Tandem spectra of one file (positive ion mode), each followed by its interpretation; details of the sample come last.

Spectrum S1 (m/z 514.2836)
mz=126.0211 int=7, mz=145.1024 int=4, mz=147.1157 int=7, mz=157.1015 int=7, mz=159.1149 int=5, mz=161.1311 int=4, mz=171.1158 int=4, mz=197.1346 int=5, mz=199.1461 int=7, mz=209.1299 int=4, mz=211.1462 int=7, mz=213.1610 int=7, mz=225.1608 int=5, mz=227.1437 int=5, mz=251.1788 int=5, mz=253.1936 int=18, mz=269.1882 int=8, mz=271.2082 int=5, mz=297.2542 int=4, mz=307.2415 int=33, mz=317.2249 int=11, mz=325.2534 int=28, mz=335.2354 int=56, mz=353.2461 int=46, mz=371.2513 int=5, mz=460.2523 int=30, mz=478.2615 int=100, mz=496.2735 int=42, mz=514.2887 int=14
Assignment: Losses from the precursor: H2O to 496.2735, 3 H2O to 460.2523. Ion formula C26H44NO7S+; adduct and structure open. Likely class: Steroids and steroid derivatives. This scan alone may not settle the call. Estimated probability 0.98. tR 4.3 min.

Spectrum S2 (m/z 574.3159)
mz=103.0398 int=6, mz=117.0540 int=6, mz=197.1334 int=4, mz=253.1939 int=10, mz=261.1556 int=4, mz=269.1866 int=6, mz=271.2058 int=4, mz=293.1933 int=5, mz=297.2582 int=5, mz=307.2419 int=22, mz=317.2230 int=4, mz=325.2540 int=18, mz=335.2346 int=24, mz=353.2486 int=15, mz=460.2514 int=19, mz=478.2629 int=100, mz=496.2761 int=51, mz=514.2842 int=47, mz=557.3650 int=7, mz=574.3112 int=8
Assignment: Low-mass fragments fit 117.0540 C5H9O3+, 103.0398 C4H7O3+. tR 4.3 min.

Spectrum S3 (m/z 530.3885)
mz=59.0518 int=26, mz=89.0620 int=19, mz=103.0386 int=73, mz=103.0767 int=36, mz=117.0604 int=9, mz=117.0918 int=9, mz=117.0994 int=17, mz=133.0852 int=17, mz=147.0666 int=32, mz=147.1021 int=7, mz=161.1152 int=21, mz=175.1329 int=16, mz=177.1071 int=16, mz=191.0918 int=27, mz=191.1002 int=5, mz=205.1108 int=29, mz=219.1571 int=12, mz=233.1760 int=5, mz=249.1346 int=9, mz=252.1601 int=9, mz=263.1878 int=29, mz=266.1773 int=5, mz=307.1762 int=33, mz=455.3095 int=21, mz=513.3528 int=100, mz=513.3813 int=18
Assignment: Tentative composition C25H56NO10+. This spectrum alone may not be enough to confirm it. Estimated probability 0.61. tR 4.5 min.

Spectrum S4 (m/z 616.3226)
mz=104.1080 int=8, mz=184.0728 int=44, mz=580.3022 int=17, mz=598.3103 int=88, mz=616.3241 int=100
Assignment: Losses from the precursor: 2 H2O to 580.3022. Tentative formulas, best first: C36H43FN3O5+ 0.74; C32H46N3O9+ 0.23. If right, neutral C36H42FN3O5, [M+H]+. Assuming C36H43FN3O5+: main product ions: 598.3103 C36H41FN3O4+, 580.3022 C36H39FN3O3+. tR 4.3 min.

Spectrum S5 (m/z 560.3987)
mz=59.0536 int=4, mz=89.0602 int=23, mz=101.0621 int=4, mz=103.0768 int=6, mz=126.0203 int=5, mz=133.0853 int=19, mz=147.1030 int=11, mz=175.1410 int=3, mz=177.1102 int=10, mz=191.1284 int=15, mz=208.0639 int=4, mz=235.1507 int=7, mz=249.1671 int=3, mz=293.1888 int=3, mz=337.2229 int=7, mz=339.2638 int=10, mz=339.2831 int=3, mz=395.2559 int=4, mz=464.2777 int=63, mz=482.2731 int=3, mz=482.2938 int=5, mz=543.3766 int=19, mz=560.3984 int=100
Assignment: Losses from the precursor: NH3 to 543.3766. Low-mass fragments fit 126.0203 C5H4NO3+, 103.0768 C5H11O2+, 89.0602 C4H9O2+. Commonly read as 89.0602 (polyethylene glycol unit), though other structures fit. tR 4.3 min.

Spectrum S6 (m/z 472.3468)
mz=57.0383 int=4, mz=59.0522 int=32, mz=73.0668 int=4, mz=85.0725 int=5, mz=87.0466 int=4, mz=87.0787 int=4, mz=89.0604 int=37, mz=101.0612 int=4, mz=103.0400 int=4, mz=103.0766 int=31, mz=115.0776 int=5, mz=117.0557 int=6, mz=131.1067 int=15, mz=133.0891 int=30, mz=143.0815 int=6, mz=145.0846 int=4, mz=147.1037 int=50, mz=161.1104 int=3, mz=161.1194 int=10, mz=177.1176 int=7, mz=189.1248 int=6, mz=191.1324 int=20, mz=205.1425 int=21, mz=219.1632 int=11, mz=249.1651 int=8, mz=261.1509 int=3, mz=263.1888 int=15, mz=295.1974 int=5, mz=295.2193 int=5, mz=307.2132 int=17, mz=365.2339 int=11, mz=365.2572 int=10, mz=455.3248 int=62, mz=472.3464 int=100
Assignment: Losses from the precursor: NH3 to 455.3248. Low-mass fragments fit 101.0612 C5H9O2+, 89.0604 C4H9O2+. Commonly read as 89.0604 (polyethylene glycol unit), though other structures fit. tR 4.2 min.

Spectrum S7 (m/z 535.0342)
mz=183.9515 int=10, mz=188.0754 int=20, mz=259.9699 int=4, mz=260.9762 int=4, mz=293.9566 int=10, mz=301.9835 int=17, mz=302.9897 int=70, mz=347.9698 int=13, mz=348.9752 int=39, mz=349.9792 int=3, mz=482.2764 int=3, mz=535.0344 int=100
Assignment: Tentative formulas, best first: C14H21N2O16P2+ 0.12. tR 4.3 min.

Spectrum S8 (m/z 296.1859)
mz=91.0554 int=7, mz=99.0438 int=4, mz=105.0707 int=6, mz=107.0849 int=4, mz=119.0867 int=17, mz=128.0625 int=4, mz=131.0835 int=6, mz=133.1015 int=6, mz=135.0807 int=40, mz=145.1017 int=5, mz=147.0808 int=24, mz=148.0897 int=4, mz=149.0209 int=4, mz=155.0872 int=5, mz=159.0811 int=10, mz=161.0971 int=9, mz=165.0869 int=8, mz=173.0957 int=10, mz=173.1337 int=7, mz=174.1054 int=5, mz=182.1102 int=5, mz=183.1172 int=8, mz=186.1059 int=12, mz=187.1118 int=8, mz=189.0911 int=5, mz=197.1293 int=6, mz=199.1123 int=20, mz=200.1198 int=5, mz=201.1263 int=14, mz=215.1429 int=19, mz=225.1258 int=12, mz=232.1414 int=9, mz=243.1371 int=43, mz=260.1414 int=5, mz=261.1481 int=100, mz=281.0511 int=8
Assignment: Peaks explained: 261.1481 C16H21O3+, 243.1371 C16H19O2+, 215.1429 C15H19O+, 199.1123 C14H15O+, 147.0808 C10H11O+, 135.0807 C9H11O+. Tentative composition C16H26NO4+. Estimated probability 0.52. tR 4.5 min.

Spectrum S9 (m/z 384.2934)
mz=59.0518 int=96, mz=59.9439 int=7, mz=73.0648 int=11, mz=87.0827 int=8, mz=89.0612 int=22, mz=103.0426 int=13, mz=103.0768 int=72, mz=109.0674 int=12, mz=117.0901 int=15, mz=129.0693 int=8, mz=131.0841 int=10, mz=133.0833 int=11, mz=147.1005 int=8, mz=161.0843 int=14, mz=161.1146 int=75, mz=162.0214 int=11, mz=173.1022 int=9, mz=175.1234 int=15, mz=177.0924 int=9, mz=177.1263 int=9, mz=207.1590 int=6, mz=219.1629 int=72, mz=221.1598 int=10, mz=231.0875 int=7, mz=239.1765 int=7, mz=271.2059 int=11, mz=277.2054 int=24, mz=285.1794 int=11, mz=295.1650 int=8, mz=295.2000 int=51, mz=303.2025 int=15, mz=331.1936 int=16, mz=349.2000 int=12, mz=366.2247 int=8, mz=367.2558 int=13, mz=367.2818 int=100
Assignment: Low-mass fragments fit 103.0768 C5H11O2+, 89.0612 C4H9O2+. Commonly read as 89.0612 (polyethylene glycol unit), though other structures fit. tR 4.3 min.

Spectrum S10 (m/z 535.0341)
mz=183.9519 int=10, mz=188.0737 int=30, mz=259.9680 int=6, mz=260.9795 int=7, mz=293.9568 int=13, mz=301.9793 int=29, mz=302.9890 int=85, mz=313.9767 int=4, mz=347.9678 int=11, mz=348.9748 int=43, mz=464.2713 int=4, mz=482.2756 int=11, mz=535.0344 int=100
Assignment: Tentative formulas, best first: C14H21N2O16P2+ 0.09. tR 4.2 min.

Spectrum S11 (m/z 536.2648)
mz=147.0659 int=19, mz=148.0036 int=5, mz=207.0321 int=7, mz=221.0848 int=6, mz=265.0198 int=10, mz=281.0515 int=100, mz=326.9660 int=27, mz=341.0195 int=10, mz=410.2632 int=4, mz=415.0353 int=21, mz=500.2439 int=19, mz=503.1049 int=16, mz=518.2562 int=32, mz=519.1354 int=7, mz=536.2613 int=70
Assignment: Reads as siloxane background ion. Estimated probability 0.95. tR 4.3 min.

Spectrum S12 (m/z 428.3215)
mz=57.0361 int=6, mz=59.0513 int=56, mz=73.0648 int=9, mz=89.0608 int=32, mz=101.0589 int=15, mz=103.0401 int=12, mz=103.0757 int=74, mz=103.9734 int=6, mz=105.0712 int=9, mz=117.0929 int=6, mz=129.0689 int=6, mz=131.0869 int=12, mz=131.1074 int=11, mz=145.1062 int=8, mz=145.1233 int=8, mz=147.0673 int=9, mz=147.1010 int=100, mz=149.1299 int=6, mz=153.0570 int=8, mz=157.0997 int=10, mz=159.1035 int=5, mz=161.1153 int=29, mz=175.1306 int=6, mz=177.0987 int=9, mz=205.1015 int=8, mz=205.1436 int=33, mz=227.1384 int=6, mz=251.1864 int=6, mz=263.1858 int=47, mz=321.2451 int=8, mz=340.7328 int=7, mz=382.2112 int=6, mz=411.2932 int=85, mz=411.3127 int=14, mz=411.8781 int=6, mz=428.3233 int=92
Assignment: Assigned ions: 205.1436 C10H21O4+, 147.1010 C7H15O3+, 103.0757 C5H11O2+, 103.0401 C4H7O3+, 101.0589 C5H9O2+, 89.0608 C4H9O2+. Ion C20H46NO8+, likely [M+NH4]+ of C20H42O8; structure open. Likely class: Organooxygen compounds. Estimated probability 0.90. tR 4.3 min.

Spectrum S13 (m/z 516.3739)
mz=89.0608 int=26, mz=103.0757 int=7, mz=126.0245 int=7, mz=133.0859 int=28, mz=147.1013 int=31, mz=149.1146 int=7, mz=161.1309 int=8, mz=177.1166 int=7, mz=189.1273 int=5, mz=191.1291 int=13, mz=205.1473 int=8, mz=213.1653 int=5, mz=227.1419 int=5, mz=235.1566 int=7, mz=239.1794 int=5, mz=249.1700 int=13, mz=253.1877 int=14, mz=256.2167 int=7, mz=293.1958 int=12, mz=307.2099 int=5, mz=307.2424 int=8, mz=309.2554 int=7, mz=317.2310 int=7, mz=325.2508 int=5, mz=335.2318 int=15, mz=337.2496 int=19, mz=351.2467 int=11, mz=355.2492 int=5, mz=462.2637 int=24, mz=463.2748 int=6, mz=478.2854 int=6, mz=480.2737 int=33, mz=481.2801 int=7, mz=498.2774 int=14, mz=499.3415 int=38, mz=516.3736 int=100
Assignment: Tentative composition C24H54NO10+. This spectrum alone may not be enough to confirm it. tR 4.3 min.

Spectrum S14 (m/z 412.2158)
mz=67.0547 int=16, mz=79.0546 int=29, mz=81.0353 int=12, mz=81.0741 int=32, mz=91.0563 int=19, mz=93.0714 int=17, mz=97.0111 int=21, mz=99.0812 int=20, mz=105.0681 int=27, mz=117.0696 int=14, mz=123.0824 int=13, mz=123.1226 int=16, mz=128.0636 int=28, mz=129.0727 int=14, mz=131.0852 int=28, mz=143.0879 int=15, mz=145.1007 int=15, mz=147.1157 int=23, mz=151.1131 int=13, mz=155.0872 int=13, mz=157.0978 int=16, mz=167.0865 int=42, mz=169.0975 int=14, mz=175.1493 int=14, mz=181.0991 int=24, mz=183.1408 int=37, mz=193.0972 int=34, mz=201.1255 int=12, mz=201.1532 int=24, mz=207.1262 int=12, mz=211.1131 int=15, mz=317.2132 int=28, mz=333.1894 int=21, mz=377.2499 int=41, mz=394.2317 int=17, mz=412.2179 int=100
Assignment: Low-mass fragments fit 155.0872 C12H11+, 123.0824 C8H11O+, 93.0714 C7H9+, 79.0546 C6H7+, 67.0547 C5H7+. tR 4.3 min.

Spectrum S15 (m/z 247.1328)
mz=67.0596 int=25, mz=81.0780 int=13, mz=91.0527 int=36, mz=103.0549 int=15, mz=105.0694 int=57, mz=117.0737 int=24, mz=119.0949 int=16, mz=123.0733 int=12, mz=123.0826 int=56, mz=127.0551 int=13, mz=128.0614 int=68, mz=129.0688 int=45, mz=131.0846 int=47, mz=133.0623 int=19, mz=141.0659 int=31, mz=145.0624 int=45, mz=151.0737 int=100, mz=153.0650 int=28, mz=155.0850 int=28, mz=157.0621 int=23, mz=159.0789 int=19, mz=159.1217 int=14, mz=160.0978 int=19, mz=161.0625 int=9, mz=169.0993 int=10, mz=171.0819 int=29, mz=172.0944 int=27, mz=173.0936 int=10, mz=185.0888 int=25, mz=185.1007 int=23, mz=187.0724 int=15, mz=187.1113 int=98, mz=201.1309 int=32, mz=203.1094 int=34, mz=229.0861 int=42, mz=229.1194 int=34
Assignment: Ion formula C15H19O3+; adduct and structure open. Much of the strong signal is not assigned to this ion. tR 4.2 min.

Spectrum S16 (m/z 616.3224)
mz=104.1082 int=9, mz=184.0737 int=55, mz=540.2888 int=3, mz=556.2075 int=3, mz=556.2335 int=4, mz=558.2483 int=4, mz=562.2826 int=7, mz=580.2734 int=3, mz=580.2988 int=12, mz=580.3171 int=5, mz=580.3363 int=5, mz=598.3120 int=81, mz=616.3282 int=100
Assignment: Losses from the precursor: H2O to 598.3120. Low-mass fragments fit 104.1082 C5H14NO+. tR 4.3 min.

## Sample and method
Organism: Homo sapiens
MS platform: Q-Tof Premier
Study design: Serum metabolomics of human samples analysed by LC-MS on a Q-Tof Premier.
Method: Q-Tof Premier
Material: serum
Title: serum metabolomics
Keywords: serum, metabolomics
Accession: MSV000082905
